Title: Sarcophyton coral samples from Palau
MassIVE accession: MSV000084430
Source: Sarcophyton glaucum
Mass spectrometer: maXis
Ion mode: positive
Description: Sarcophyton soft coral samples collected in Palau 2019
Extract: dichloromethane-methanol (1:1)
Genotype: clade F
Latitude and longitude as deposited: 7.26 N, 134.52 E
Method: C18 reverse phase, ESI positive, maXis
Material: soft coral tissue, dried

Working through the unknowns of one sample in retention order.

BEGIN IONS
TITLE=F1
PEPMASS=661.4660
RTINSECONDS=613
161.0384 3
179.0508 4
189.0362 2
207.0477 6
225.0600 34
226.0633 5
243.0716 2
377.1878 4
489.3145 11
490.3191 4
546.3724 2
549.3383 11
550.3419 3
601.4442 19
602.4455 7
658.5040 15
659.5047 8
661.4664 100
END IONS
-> Tentative composition C37H66NaO8+. (p = 0.59).
Peaks: 661.4664 = C37H66NaO8+ precursor; 601.4442 = C35H62NaO6+ loss of C2H4O2; 549.3383 = C29H50NaO8+; 225.0600 = C7H13O8+; 207.0477 = C5H12NaO7+; 189.0362 = C5H10NaO6+

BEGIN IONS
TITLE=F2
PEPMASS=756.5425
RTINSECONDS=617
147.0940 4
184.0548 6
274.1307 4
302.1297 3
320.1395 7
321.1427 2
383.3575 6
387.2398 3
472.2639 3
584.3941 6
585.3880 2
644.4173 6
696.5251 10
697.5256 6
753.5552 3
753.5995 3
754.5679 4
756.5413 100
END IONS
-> No confident match or formula.

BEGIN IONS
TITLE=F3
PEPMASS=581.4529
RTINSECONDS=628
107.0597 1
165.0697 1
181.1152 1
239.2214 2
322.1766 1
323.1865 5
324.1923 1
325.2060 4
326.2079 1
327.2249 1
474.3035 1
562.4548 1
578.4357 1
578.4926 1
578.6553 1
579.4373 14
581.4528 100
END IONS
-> Formula candidates: C33H61N2O6+ (48% of fragment height).

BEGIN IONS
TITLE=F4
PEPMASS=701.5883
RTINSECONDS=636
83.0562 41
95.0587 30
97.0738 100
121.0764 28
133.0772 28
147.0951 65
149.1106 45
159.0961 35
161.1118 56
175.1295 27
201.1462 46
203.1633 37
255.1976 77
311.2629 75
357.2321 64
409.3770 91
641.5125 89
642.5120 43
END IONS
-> Precursor loses C3H9N to 642.5120. By mass alone: 121.0764 C7H9N2+.

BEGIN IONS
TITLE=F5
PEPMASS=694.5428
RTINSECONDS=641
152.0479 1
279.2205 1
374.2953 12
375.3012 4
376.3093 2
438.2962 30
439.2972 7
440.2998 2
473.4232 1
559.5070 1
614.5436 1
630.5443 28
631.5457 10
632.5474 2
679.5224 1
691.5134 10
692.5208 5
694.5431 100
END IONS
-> Likely inorganic or metal-containing ion. This scan alone may not settle the call. (p = 0.76)

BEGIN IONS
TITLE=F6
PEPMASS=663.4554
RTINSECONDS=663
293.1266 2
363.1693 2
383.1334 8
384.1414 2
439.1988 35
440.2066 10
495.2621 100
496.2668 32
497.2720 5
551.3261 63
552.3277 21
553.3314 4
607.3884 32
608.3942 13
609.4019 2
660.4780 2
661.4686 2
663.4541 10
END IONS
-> The ion is C42H64O4P+. This scan alone may not settle the call.

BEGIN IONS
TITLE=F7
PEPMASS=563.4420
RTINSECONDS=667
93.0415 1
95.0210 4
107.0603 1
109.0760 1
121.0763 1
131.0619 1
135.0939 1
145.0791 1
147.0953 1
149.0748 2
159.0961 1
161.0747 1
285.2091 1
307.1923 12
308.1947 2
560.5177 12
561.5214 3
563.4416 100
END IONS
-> By mass alone: 121.0763 C7H9N2+, 107.0603 C6H7N2+.

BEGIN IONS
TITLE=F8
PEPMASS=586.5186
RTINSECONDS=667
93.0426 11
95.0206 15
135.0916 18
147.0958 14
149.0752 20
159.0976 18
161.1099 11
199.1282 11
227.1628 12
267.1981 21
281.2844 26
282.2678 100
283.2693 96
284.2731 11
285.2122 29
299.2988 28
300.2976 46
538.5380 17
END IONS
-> By mass alone: 135.0916 C8H11N2+.

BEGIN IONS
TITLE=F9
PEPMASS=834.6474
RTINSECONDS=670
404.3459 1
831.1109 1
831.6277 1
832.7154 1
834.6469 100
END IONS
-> Tentative composition C47H89NNaO9+. Another ion of the same compound would help confirm this.

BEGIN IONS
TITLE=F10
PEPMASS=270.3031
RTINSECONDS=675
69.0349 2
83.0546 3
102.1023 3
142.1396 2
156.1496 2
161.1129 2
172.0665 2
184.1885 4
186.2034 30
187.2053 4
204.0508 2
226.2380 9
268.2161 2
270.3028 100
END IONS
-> No confident match or formula.

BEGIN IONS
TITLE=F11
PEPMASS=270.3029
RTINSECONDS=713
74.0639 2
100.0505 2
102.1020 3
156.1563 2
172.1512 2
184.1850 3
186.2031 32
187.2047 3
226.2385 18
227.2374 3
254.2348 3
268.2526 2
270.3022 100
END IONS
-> Not annotated.

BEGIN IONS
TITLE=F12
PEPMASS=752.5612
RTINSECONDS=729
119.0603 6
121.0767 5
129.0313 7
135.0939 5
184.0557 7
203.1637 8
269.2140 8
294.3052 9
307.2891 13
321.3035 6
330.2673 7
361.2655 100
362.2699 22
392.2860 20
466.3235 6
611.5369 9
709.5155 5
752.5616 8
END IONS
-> Tentative composition C43H79NO7P+. This scan alone may not settle the call. (p = 0.72).
Peaks: 752.5616 = C43H79NO7P+ precursor; 709.5155 = C41H74O7P+ loss of C2H5N; 203.1637 = C11H23O3+; 129.0313 = C2H10O4P+

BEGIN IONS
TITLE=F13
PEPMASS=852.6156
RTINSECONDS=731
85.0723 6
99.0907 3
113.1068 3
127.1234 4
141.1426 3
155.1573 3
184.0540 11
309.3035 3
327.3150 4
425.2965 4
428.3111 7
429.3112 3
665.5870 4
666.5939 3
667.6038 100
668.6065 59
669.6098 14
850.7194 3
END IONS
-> Tentative composition C48H87NO9P+. (p = 0.52).
Peaks: 667.6038 = C45H79O3+; 665.5870 = C45H77O3+

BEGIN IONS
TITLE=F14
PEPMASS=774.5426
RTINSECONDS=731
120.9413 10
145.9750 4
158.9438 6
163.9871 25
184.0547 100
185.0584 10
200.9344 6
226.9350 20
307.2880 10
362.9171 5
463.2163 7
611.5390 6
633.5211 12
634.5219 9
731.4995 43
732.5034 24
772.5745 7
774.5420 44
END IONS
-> Tentative composition C43H78NNaO7P+. Another ion of the same compound would help confirm this.

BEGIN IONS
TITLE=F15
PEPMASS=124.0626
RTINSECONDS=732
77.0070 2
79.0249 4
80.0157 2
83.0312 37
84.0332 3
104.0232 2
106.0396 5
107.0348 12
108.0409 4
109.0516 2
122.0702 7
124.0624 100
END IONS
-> Precursor loses NH3 to 107.0348.

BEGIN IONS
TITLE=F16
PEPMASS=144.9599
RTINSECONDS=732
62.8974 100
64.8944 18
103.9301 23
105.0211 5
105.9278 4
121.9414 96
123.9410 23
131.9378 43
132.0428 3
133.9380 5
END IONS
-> Likely inorganic or metal-containing ion. (p = 0.80)

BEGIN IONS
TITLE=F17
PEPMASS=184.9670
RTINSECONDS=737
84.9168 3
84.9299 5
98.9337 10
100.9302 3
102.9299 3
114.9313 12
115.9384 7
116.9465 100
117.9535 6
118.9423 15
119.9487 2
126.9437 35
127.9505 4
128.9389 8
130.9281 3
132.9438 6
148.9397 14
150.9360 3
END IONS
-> Likely inorganic or metal-containing ion. (p = 0.80)

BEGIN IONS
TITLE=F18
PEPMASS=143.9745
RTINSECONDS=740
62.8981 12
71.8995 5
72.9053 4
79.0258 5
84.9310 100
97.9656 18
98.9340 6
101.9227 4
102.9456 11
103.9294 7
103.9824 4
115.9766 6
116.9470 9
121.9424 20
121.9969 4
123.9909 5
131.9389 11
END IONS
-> Likely inorganic or metal-containing ion. (p = 0.80)

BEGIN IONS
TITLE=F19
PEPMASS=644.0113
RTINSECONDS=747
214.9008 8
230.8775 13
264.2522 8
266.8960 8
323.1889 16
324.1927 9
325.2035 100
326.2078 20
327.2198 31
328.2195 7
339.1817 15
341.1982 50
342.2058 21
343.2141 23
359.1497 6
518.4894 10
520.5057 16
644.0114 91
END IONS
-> Likely inorganic or metal-containing ion. This scan alone may not settle the call. (p = 0.78)

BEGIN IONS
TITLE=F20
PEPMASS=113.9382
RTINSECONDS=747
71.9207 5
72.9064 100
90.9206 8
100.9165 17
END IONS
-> Likely inorganic or metal-containing ion. (p = 0.80)

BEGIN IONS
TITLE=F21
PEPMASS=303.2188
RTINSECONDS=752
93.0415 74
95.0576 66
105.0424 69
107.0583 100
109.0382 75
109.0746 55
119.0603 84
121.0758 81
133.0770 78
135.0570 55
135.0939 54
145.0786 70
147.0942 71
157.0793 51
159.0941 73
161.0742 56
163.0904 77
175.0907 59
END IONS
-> By mass alone: 121.0758 C7H9N2+, 119.0603 C7H7N2+.
